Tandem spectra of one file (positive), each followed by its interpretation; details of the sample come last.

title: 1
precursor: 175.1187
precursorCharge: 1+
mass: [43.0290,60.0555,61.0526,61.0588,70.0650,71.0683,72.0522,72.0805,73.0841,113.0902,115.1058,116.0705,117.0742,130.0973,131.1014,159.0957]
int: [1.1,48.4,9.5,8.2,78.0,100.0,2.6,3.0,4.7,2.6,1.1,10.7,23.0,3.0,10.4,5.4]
label: [null,null,null,null,"C4H8N+ (C2H7N3O2 lost)",null,null,null,null,null,null,"C5H10NO2+ (CH5N3 lost)",null,null,null,null]
Interpretation: The ion is C6H15N4O2+. May be an in-source fragment. Retention time: 13.0 min. Energy setting: 50.

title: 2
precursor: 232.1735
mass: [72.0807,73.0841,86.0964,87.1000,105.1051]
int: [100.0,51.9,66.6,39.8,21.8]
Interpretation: [M+H]+ of C11H22N2O3; a weak lead is ValylIsoleucine, CCC(C)C(NC(=O)C(N)C(C)C)C(=O)O or something close to it. The selected precursor is its M+1 isotope peak. Retention time: 13.0 min. Energy setting: 50.

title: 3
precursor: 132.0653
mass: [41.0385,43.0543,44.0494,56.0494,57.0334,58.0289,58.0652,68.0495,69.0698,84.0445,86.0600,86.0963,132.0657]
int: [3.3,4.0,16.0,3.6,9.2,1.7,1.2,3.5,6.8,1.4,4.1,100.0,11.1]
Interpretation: The ion is C5H10NO3+. Some main peaks are unassigned, so the spectrum may be mixed. The spectrum may be mixed. Retention time: 13.0 min. Energy setting: 50.

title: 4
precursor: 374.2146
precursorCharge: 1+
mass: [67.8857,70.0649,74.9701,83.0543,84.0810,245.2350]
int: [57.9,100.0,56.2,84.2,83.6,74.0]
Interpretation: Best ion formula, uncertain: C14H28N7O5+. This scan alone may not settle the call. Some main peaks are unassigned, so the spectrum may be mixed. Retention time: 13.0 min. Energy setting: 50.

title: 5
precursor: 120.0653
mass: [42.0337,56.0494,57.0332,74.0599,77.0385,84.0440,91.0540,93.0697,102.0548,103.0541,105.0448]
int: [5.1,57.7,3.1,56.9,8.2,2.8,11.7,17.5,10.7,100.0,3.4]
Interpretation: The ion is C4H10NO3+. Retention time: 13.0 min. Energy setting: 50.

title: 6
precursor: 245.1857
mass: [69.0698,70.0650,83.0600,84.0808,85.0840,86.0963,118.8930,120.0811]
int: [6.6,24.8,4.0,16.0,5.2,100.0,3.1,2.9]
label: ["C5H9+ (C7H16N2O3 lost)","C4H8N+ (C8H17NO3 lost)",null,"C5H10N+ (C7H15NO3 lost)",null,"C5H12N+ (C7H13NO3 lost)",null,null]
Interpretation: [M+H]+ of C12H24N2O3; a weak lead is H-Leu-Ile-OH, CCC(C)C(NC(=O)C(N)CC(C)C)C(=O)O or something close to it. Class: Carboxylic acids and derivatives. Retention time: 13.0 min. Energy setting: 50.

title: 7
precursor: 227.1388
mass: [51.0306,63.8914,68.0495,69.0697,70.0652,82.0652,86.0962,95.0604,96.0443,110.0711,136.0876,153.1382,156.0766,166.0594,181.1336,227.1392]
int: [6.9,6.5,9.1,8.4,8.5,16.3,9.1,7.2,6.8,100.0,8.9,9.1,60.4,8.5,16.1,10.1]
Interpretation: Best ion formula, uncertain: C11H19N2O3+. This scan alone may not settle the call. The spectrum may be mixed. Retention time: 13.0 min. Energy setting: 50.

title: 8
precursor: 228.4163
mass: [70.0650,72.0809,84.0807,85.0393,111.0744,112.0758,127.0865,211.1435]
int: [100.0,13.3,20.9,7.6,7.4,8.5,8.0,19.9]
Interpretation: Formula: undetermined. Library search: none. Retention time: 13.0 min. Energy setting: 50.

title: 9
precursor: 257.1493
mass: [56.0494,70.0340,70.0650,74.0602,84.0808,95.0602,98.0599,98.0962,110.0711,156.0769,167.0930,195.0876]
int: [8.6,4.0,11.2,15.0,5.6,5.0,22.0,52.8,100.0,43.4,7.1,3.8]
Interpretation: Best ion formula, uncertain: C12H21N2O4+. This scan alone may not settle the call. The spectrum may be mixed. Retention time: 13.0 min. Energy setting: 50.

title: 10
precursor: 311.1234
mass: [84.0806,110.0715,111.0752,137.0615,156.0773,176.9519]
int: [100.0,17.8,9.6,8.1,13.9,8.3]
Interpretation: By mass alone: 110.0715 C5H8N3+, 84.0806 C5H10N+. Often a marker: 110.0715 (histidine immonium), 84.0806 (lysine or pipecolate immonium); isomers are possible. Formula: undetermined. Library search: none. Retention time: 13.0 min. Energy setting: 50.

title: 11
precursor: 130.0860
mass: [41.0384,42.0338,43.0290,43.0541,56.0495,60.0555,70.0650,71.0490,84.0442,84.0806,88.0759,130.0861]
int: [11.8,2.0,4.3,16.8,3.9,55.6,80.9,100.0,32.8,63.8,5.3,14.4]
label: ["C3H5+ (C3H7NO2 lost)",null,null,"C3H7+ (C3H5NO2 lost)",null,null,"C4H8N+ (C2H4O2 lost)","C4H7O+ (C2H5NO lost)","C4H6NO+ (C2H6O lost)","C5H10N+ (CH2O2 lost)","C4H10NO+ (C2H2O lost)","C6H12NO2+ precursor"]
Interpretation: Likely formula C6H11NO2 ([M+H]+, ion C6H12NO2+). The spectrum may be mixed. Retention time: 13.0 min. Energy setting: 50.
Ranked candidates for C6H11NO2 [M+H]+: 4-Acetamidobutanal, CC(=O)NCCCC=O, p=0.27 | Pipecolic acid, O=C(O)C1CCCCN1, p=0.04 | something else, p=0.69

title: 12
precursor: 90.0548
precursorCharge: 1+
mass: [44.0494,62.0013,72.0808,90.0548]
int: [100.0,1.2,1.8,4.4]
label: ["C2H6N+ (CH2O2 lost)",null,null,"C3H8NO2+ precursor"]
Interpretation: Tentatively Alanine, CC(N)C(=O)O (C3H7NO2, [M+H]+). Retention time: 13.1 min. Energy setting: 50.
Ranked candidates for C3H7NO2 [M+H]+: Alanine, CC(N)C(=O)O, p=0.51 | Sarcosine, CNCC(=O)O, p=0.13 | something else, p=0.36

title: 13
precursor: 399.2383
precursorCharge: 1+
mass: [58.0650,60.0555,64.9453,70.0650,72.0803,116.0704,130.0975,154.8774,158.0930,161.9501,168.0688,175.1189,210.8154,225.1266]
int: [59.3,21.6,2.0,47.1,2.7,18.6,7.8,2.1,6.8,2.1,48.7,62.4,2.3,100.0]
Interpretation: Formula candidates: C22H31N4O3+ (75% of fragment height). If right, neutral C22H30N4O3, [M+H]+. Assuming C22H31N4O3+: assigned ions: 225.1266 C16H17O+, 175.1189 C6H15N4O2+, 158.0930 C6H12N3O2+, 130.0975 C5H12N3O+, 116.0704 C5H10NO2+, 70.0650 C4H8N+, 58.0650 C3H8N+. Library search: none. Retention time: 13.0 min. Energy setting: 50.

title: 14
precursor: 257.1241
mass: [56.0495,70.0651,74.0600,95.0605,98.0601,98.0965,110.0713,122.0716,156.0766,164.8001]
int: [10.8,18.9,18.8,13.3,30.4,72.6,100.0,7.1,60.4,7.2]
label: ["C3H6N+","C4H8N+ (C6H9N3O4 lost)","C3H8NO+ (C7H9N3O3 lost)","C5H7N2+ (C5H10N2O4 lost)","C5H8NO+ (C5H9N3O3 lost)","C6H12N+ (C4H5N3O4 lost)","C5H8N3+ (C5H9NO4 lost)","C6H8N3+ (C4H9NO4 lost)","C6H10N3O2+ (C4H7NO2 lost)",null]
Interpretation: [M+H]+ of C10H16N4O4; probably Thr-His, CC(O)C(N)C(=O)NC(Cc1cnc[nH]1)C(=O)O or a near isomer. The spectrum may be mixed. Retention time: 13.0 min. Energy setting: 50.
Ranked candidates for C10H16N4O4 [M+H]+: Thr-His, CC(O)C(N)C(=O)NC(Cc1cnc[nH]1)C(=O)O, p=0.71 | something else, p=0.29

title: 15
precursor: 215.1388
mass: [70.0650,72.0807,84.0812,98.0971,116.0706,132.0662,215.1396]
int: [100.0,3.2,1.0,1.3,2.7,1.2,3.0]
label: ["C4H8N+ (C6H11NO3 lost)",null,null,null,null,null,"C10H19N2O3+ precursor"]
Interpretation: [M+H]+ of C10H18N2O3; probably H-Pro-Val-OH, CC(C)C(NC(=O)C1CCCN1)C(=O)O or a near isomer. Retention time: 13.0 min. Energy setting: 50.
Ranked candidates for C10H18N2O3 [M+H]+: H-Pro-Val-OH, CC(C)C(NC(=O)C1CCCN1)C(=O)O, p=0.78 | something else, p=0.22

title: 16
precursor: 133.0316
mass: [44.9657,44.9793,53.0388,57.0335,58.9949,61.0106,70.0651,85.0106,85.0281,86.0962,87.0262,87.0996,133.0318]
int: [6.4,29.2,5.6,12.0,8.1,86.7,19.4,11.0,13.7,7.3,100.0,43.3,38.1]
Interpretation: Losses from the precursor: CH2O2 to 87.0262, CH4S to 85.0281. By mass alone: 85.0281 C4H5O2+, 57.0335 C3H5O+, 53.0388 C4H5+. Formula: undetermined. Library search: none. Retention time: 13.0 min. Energy setting: 50.

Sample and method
Organism or sample type: Escherichia coli
Mass spectrometer: Thermo Orbitrap Exploris 240
Time: 0 h
Treatment: untreated growth control
Material: culture supernatant
Strain: clinical isolate
Study: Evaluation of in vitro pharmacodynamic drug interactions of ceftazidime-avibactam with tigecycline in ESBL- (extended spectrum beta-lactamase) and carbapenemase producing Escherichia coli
